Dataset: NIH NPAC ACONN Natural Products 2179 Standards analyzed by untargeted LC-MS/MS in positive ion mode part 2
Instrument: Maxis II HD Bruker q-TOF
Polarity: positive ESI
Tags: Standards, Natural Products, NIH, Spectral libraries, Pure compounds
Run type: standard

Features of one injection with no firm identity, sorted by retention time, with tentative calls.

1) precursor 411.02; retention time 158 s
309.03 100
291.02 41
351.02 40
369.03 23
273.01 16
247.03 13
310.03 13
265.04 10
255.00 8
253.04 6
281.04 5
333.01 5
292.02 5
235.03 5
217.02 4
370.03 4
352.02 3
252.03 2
Likely iron adduct ion: FeC12H19O12+.

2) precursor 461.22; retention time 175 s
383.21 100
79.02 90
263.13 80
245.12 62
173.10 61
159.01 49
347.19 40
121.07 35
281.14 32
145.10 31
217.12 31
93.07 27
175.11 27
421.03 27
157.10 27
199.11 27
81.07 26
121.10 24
Best ion formula, uncertain: C25H33O8+. This scan alone may not settle the call.

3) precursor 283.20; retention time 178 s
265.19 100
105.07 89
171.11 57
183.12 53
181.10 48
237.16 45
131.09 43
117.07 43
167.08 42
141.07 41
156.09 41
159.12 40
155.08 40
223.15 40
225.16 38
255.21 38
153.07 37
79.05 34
Best ion formula, uncertain: C20H27O+.

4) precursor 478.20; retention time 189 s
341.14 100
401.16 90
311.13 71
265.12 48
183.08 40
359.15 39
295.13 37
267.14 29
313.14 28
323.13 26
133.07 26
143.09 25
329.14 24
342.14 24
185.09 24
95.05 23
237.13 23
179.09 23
[M+NH4]+ of C24H28O9; a weak lead is Teucryeminone, CC(=O)OCC12C(=O)CC(C)C3(CC(c4ccoc4)OC3=O)C1CCC(OC(C)=O)C21CO1 or something close to it. Likely class: Prenol lipids.
Possible structures for C24H28O9 [M+NH4]+ (probability): Teucryeminone, CC(=O)OCC12C(=O)CC(C)C3(CC(c4ccoc4)OC3=O)C1CCC(OC(C)=O)C21CO1, p=37% | 6-Acetylpicropolin, CC(=O)OCC12C(OC(C)=O)C(=O)C(C)C3(CC(c4ccoc4)OC3=O)C1CCCC21CO1, p=12% | other, p=51%

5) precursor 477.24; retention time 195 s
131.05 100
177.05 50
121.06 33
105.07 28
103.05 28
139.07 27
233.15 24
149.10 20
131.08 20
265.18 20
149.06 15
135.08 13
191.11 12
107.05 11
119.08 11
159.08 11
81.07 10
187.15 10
Best ion formula, uncertain: C26H37O8+. This ion alone may not settle the call.

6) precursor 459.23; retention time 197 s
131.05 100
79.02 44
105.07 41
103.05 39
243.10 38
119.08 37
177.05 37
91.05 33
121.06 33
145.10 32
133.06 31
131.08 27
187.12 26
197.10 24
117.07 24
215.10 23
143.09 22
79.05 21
Likely Fumagillin, COC1C(OC(=O)C=CC=CC=CC=CC(=O)O)CCC2(CO2)C1C1(C)OC1CC=C(C)C or a close isomer (C26H34O7, [M+H]+).
Possible structures for C26H34O7 [M+H]+ (probability): Fumagillin, COC1C(OC(=O)C=CC=CC=CC=CC(=O)O)CCC2(CO2)C1C1(C)OC1CC=C(C)C, p=47% | other, p=53%

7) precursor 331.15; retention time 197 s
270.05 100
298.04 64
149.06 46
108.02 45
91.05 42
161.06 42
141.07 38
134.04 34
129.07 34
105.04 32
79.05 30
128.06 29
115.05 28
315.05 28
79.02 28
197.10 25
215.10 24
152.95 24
Best ion formula, uncertain: C19H23O5+.

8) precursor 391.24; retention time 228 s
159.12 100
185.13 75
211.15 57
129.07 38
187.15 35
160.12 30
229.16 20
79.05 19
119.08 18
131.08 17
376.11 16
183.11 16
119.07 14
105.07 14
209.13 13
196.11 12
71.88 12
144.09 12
Tentatively Mevastatin, CCC(C)C(=O)OC1CCC=C2C=CC(C)C(CCC3CC(O)CC(=O)O3)C21 (C23H34O5, [M+H]+).

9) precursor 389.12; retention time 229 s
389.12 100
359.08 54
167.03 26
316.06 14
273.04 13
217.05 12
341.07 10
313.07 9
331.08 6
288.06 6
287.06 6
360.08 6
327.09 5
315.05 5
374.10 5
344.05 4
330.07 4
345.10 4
Ion C20H21O8+, likely [M+H]+ of C20H20O8; structure open.

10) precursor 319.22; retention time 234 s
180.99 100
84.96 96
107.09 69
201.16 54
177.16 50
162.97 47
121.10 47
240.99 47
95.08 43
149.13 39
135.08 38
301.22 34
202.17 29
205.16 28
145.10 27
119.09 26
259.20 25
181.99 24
Best ion formula, uncertain: C20H31O3+.

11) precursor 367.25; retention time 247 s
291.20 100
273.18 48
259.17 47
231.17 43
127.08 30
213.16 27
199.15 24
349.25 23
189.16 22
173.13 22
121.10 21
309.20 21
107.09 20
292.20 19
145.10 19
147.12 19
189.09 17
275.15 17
Ion C21H35O5+, likely [M+H]+ of C21H34O5; structure open.
Possible structures for C21H34O5 [M+H]+ (probability): COC(=O)CC1(C)CCC2(OC(CC(C)=O)C3C(C)(C)CCCC32C)O1, p=21% | other, p=79%

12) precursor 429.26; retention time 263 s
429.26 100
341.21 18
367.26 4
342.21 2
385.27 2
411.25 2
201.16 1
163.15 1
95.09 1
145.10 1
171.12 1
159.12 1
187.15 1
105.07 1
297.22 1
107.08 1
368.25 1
Best ion formula, uncertain: C24H38NaO5+.

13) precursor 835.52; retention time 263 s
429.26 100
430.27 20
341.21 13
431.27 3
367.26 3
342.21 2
Best ion formula, uncertain: C48H76NaO10+.

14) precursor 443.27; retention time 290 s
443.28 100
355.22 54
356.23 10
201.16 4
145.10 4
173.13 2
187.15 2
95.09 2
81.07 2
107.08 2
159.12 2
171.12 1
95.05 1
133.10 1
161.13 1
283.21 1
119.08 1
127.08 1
Best ion formula, uncertain: C25H40NaO5+.

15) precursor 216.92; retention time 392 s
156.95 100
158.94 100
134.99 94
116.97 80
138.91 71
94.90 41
Best ion formula, uncertain: C5H4Cl3O3+. This scan alone may not settle the call.
